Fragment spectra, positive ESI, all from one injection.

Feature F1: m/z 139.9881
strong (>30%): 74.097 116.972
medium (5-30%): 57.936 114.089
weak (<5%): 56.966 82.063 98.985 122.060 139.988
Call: Likely inorganic or metal-containing ion. This scan alone may not settle the call. (p = 0.77). It comes off at 3.3 min.

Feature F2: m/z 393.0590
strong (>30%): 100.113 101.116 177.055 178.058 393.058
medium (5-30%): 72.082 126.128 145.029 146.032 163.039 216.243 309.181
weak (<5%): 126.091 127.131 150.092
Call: Fragments with one fitting formula: 126.128 C8H16N+, 100.113 C6H14N+, 72.082 C4H10N+. It comes off at 0.9 min.

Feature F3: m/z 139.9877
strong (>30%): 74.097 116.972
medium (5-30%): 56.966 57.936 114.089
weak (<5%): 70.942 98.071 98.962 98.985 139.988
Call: Likely inorganic or metal-containing ion. This scan alone may not settle the call. (p = 0.77). It comes off at 3.6 min.

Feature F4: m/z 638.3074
strong (>30%): 222.112 [C12H16NO3+] 293.185 456.250 [C25H34N3O5+] 638.306 [precursor]
medium (5-30%): 72.082 [C4H10N+] 123.044 [C7H7O2+] 165.055 [C9H9O3+] 221.129 [C12H17N2O2+] 236.128 [C13H18NO3+] 474.264
weak (<5%): 103.058 318.698
Call: [M+H]+ of C34H43N3O9; best candidate, uncertain: O=C(CCc1ccc(O)c(O)c1)NCCCCN(CCCNC(=O)CCc1ccc(O)c(O)c1)C(=O)CCc1ccc(O)c(O)c1. Class: Phenols. (p = 0.56). It comes off at 1.5 min.
Chance of each structure for C34H43N3O9 [M+H]+: 56% O=C(CCc1ccc(O)c(O)c1)NCCCCN(CCCNC(=O)CCc1ccc(O)c(O)c1)C(=O)CCc1ccc(O)c(O)c1; 3% O=C(CCc1ccc(O)c(O)c1)NCCCNCCCCN(C(=O)CCc1ccc(O)c(O)c1)C(=O)CCc1ccc(O)c(O)c1 (in silico); 41% other

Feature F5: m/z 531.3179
strong (>30%): 222.112 [C12H16NO3+] 293.186 [C16H25N2O3+] 531.317 [precursor]
medium (5-30%): 112.113 [C7H14N+] 123.044 [C7H7O2+] 165.055 [C9H9O3+]
weak (<5%): 58.066 72.082 84.081 100.076 129.139
Call: [M+H]+ of C28H42N4O6, probably Kukoamine A, O=C(CCc1ccc(O)c(O)c1)NCCCNCCCCNCCCNC(=O)CCc1ccc(O)c(O)c1. Class: Phenols. (p = 0.82). It comes off at 1.3 min.
Chance of each structure for C28H42N4O6 [M+H]+: 82% Kukoamine A, O=C(CCc1ccc(O)c(O)c1)NCCCNCCCCNCCCNC(=O)CCc1ccc(O)c(O)c1; 14% Kukoamine B, NCCCN(CCCCNCCCNC(=O)CCc1ccc(O)c(O)c1)C(=O)CCc1ccc(O)c(O)c1; 4% other

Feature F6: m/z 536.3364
strong (>30%): 104.108 [C5H14NO+] 184.074 [C5H15NO4P+] 518.326 [C26H49NO7P+]
medium (5-30%): 60.082 [C3H10N+] 86.097 [C5H12N+] 125.000 [C2H6O4P+]
weak (<5%): 67.055 71.074 216.872 299.062 421.714 500.317 536.332 [precursor]
Call: Tentatively the lipid LPC 18:2;O (C26H50NO8P, [M+H]+). (p = 0.95). It comes off at 3.4 min.

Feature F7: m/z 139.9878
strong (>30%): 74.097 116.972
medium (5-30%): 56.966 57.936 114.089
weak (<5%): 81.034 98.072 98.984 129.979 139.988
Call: Likely inorganic or metal-containing ion. This scan alone may not settle the call. (p = 0.77). It comes off at 3.4 min.

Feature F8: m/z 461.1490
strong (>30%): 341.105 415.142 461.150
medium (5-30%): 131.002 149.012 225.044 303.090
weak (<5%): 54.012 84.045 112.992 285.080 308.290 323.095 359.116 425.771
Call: Formula candidates: C23H26ClN2O6+ (84% of fragment height). It comes off at 2.5 min.

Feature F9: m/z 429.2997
strong (>30%): 411.287 429.299 [precursor]
medium (5-30%): 67.055 [C5H7+] 69.070 [C5H9+] 81.071 [C6H9+] 85.065 [C5H9O+] 93.070 [C7H9+] 95.086 [C7H11+] 105.070 [C8H9+] 107.086 [C8H11+] 109.101 [C8H13+] 119.086 [C9H11+] 121.101 [C9H13+] 125.096 [C8H13O+] 131.085 [C10H11+] 133.102 [C10H13+] 135.117 [C10H15+] 139.112 [C9H15O+] 145.101 [C11H13+] 157.101 [C12H13+] 159.117 [C12H15+] 171.118 [C13H15+] 185.132 197.132 [C15H17+] 211.147 225.163 313.215 [C21H29O2+] 393.278 [C27H37O2+]
Call: Ion formula C27H41O4+; adduct and structure open. (p = 1.00). It comes off at 2.1 min.

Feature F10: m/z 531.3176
strong (>30%): 222.112 [C12H16NO3+] 293.185 [C16H25N2O3+] 531.318 [precursor]
medium (5-30%): 123.044 [C7H7O2+] 165.054 [C9H9O3+]
weak (<5%): 58.066 72.082 84.081 91.963 100.076 112.112 [C7H14N+] 129.139 163.067 206.771 207.137 221.127 513.310
Call: [M+H]+ of C28H42N4O6, probably Kukoamine A, O=C(CCc1ccc(O)c(O)c1)NCCCNCCCCNCCCNC(=O)CCc1ccc(O)c(O)c1. Class: Phenols. (p = 0.82). It comes off at 1.0 min.
Chance of each structure for C28H42N4O6 [M+H]+: 82% Kukoamine A, O=C(CCc1ccc(O)c(O)c1)NCCCNCCCCNCCCNC(=O)CCc1ccc(O)c(O)c1; 14% Kukoamine B, NCCCN(CCCCNCCCNC(=O)CCc1ccc(O)c(O)c1)C(=O)CCc1ccc(O)c(O)c1; 4% other

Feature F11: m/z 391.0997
strong (>30%): 391.100 [precursor]
medium (5-30%): 71.086 [C5H11+] 137.060 [C8H9O2+] 149.024 [C8H5O3+]
weak (<5%): 57.071 [C4H9+] 91.969 119.063 177.054 311.092
Call: [M+Na]+ of C17H20O9; best candidate, uncertain: 3-O-Feruloylquinic acid, COc1cc(C=CC(=O)OC2CC(O)(C(=O)O)CC(O)C2O)ccc1O. This scan alone may not settle the call. (p = 0.60). It comes off at 1.3 min.
Chance of each structure for C17H20O9 [M+Na]+: 60% 3-O-Feruloylquinic acid, COc1cc(C=CC(=O)OC2CC(O)(C(=O)O)CC(O)C2O)ccc1O; 10% 4-Feruloylquinic acid, COc1cc(C=CC(=O)OC2C(O)CC(O)(C(=O)O)CC2O)ccc1O; 3% COc1ccc(C=CC(=O)OC2C(O)CC(O)(C(=O)O)CC2O)cc1O; 27% other

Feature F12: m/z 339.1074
strong (>30%): 145.029 [C9H5O2+] 177.055 [C10H9O3+]
medium (5-30%): 56.966 81.034 [C5H5O+] 85.029 [C4H5O2+] 117.034 [C8H5O+] 178.986 189.044 207.054 321.096 [C16H17O7+] 339.109 [precursor]
weak (<5%): 69.034 74.947 82.097 89.039 109.029 119.905 149.060 161.048 167.990 190.219 225.065 293.055
Call: Tentatively HY-N2723, COc1cc(C=CC(=O)OCC2OC(O)C(O)C(O)C2O)ccc1O or a related isomer (C16H20O9, [M+H-H2O]+). Class: Cinnamic acids and derivatives. (p = 0.51). It comes off at 1.6 min.
Chance of each structure for C16H20O9 [M+H-H2O]+: 19% HY-N2723, COc1cc(C=CC(=O)OCC2OC(O)C(O)C(O)C2O)ccc1O; 14% Feruloyl Hexoside, COc1cc(C=CC(=O)OC2OC(CO)C(O)C(O)C2O)ccc1O; 67% other

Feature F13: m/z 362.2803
strong (>30%): 100.113 [C6H14N+] 123.044 [C7H7O2+] 147.044 [C9H7O2+] 165.055 362.280 [precursor]
medium (5-30%): 85.029 [C4H5O2+] 126.128 [C8H16N+] 145.050 183.065
weak (<5%): 61.029 69.034 73.066 91.055 97.029 [C5H5O2+] 109.029 119.049 127.039 137.060 180.087 185.144 200.093 216.244 317.222
Call: Likely formula C21H35N3O2 ([M+H]+, ion C21H36N3O2+). This scan alone may not settle the call. (p = 0.88). It comes off at 0.9 min.
Chance of each structure for C21H35N3O2 [M+H]+: 18% CN(C)CCCCN(CCCCN(C)C)C(=O)C=Cc1ccc(O)cc1 (in silico); 82% other

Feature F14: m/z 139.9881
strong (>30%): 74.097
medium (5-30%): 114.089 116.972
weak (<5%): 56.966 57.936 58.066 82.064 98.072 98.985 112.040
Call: Likely inorganic or metal-containing ion. This scan alone may not settle the call. (p = 0.78). It comes off at 3.2 min.

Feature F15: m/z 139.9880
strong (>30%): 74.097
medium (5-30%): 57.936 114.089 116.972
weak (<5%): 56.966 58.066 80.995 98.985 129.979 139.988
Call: Likely inorganic or metal-containing ion. This scan alone may not settle the call. (p = 0.78). It comes off at 3.0 min.

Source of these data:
Organism: Solanum tuberosum
Mass spectrometer: Orbitrap
Sample: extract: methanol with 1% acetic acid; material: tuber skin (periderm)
